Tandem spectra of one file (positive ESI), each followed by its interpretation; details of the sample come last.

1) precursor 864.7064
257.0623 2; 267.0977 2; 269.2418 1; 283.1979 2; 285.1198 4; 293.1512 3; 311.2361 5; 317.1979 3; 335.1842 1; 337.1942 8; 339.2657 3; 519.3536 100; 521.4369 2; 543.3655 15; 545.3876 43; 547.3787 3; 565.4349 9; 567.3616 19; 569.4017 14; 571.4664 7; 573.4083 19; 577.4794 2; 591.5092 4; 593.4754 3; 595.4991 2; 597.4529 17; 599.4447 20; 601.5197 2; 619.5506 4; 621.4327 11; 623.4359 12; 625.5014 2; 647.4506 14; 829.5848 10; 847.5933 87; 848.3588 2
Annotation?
Tentative composition C55H94NO6+. RT 25.7 min.

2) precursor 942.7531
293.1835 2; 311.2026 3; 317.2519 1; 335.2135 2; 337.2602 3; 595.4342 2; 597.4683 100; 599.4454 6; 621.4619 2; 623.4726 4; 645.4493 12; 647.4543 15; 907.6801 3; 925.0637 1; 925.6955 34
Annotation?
Ion C61H100NO6+, likely [M+NH4]+ of C61H96O6; structure open. Class: Glycerolipids. A better scan would help confirm this. (p = 0.93). RT 26.0 min.
Peaks:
597.4683 C42H61O2+
599.4454 C41H59O3+
647.4543 C41H61NO5+•

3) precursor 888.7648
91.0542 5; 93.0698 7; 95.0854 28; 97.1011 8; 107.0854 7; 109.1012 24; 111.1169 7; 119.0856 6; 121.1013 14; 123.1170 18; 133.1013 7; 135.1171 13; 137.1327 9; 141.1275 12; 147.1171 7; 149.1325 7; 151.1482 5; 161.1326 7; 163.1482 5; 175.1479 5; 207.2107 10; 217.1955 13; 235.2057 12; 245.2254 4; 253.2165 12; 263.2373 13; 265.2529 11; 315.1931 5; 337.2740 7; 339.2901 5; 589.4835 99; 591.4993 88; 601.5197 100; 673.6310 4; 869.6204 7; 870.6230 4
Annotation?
Tentative composition C55H102NO7+. RT 25.4 min.
Peaks:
91.0542 C7H7+
93.0698 C7H9+
95.0854 C7H11+
97.1011 C7H13+
107.0854 C8H11+
109.1012 C8H13+
111.1169 C8H15+
119.0856 C9H11+
121.1013 C9H13+
123.1170 C9H15+
133.1013 C10H13+
135.1171 C10H15+
137.1327 C10H17+
141.1275 C9H17O+
147.1171 C11H15+
149.1325 C11H17+
151.1482 C11H19+
161.1326 C12H17+
163.1482 C12H19+
175.1479 C13H19+
207.2107 C15H27+
217.1955 C16H25+
235.2057 C16H27O+
253.2165 C16H29O2+
263.2373 C18H31O+
265.2529 C18H33O+
337.2740 C21H37O3+
339.2901 C21H39O3+
589.4835 C37H65O5+
591.4993 C37H67O5+
601.5197 C39H69O4+

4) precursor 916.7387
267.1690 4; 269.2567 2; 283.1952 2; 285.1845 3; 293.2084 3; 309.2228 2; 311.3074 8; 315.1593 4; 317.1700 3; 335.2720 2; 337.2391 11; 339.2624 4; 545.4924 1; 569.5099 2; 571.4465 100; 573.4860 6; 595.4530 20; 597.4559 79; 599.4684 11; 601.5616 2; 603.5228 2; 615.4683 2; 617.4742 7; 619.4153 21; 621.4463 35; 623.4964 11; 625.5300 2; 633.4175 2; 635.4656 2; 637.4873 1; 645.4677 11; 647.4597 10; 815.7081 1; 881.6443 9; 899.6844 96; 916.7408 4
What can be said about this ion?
Composition C59H98NO6+; not identified further. A better scan would help confirm this. RT 25.9 min.

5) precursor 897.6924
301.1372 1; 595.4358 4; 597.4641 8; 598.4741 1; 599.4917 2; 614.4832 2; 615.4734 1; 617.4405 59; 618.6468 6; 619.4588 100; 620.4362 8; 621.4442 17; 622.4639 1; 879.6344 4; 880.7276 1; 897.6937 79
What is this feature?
Composition C57H94NaO6+; not identified further. A better scan would help confirm this. Much of the strong signal is not assigned to this ion. RT 26.0 min.

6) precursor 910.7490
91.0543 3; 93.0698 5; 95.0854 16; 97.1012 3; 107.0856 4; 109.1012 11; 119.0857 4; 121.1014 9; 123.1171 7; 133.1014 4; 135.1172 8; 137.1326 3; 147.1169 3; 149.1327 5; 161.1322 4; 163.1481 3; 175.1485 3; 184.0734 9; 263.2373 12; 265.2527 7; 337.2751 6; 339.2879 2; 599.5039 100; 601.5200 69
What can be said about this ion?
Tentative composition C57H100NO7+. RT 25.8 min.
Peaks:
93.0698 C7H9+
95.0854 C7H11+
109.1012 C8H13+
121.1014 C9H13+
123.1171 C9H15+
133.1014 C10H13+
135.1172 C10H15+
149.1327 C11H17+
161.1322 C12H17+
263.2373 C18H31O+
265.2527 C18H33O+
599.5039 C39H67O4+
601.5200 C39H69O4+

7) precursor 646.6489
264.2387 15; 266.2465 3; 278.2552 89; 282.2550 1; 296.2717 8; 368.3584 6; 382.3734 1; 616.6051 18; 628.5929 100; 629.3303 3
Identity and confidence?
Composition C43H84NO2+; not identified further. A better scan would help confirm this. Much of the strong signal is not assigned to this ion. RT 25.5 min.

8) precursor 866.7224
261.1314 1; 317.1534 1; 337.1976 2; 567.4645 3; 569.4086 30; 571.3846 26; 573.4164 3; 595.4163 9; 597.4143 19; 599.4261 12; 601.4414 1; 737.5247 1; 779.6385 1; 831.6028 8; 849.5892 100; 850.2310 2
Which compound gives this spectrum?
Composition C55H96NO6+; not identified further. A better scan would help confirm this. Much of the strong signal is not assigned to this ion. RT 25.8 min.

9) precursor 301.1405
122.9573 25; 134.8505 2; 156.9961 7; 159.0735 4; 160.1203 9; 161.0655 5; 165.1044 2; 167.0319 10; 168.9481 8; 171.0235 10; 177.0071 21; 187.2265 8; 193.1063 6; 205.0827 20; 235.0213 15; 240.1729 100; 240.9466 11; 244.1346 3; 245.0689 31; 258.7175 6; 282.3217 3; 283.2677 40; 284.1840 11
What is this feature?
Tentative composition C16H22NaO4+. A better scan would help confirm this. Much of the strong signal is not assigned to this ion. RT 25.5 min.

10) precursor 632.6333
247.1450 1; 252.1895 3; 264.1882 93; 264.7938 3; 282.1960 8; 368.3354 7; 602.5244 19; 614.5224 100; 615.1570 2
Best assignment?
Composition C42H82NO2+; not identified further. A better scan would help confirm this. Much of the strong signal is not assigned to this ion. RT 25.3 min.

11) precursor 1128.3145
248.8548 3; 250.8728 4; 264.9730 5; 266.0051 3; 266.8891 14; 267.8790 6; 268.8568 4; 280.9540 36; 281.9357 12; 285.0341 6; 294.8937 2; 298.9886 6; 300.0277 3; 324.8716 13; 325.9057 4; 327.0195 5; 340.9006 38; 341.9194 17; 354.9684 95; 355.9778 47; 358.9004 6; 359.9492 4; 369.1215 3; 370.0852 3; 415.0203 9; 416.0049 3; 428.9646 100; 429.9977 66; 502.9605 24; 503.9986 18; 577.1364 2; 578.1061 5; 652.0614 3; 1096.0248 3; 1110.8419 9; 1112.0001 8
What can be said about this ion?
Reads as siloxane background ion. A better scan would help confirm this. (p = 0.93). RT 25.4 min.

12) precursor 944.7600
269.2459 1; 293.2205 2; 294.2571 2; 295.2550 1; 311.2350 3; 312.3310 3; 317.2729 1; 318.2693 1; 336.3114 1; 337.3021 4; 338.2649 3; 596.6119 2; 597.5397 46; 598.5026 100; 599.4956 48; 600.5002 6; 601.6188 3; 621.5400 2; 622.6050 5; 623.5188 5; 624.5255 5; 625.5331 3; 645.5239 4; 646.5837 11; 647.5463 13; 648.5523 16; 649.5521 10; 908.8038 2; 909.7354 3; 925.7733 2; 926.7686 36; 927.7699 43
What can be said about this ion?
Tentative composition C61H100NO6+. The selected precursor is its M+2 isotope peak. RT 26.0 min.

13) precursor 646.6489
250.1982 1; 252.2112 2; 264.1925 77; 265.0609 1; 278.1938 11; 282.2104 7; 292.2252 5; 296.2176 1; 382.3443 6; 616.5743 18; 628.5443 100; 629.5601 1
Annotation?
Composition C43H84NO2+; not identified further. A better scan would help confirm this. Much of the strong signal is not assigned to this ion. RT 25.7 min.

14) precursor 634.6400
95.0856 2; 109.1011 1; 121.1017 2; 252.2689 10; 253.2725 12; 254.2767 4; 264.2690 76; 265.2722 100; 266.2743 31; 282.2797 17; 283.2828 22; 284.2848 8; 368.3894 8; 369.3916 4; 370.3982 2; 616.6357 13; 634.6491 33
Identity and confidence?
Tentative composition C42H82NO2+. The selected precursor is its M+2 isotope peak. RT 25.4 min.

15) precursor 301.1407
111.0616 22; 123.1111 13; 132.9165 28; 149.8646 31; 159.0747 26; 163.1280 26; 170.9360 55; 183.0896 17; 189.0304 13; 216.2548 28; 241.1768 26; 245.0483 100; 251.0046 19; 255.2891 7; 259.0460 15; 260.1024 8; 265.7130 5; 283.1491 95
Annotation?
Tentative composition C16H22NaO4+. A better scan would help confirm this. Much of the strong signal is not assigned to this ion. RT 25.9 min.

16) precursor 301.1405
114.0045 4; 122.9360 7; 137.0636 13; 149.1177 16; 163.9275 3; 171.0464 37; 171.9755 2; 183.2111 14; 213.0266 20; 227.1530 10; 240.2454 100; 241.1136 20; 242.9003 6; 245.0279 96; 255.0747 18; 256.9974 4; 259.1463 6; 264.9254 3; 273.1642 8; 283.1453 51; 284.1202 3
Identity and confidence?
Tentative composition C16H22NaO4+. A better scan would help confirm this. Much of the strong signal is not assigned to this ion. RT 25.7 min.

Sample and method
Organism or sample type: Homo sapiens
Instrument: LTQ Velos ETD
Clinical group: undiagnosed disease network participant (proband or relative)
Material: blood plasma
Method: LC-MS/MS lipidomics, positive mode
Title: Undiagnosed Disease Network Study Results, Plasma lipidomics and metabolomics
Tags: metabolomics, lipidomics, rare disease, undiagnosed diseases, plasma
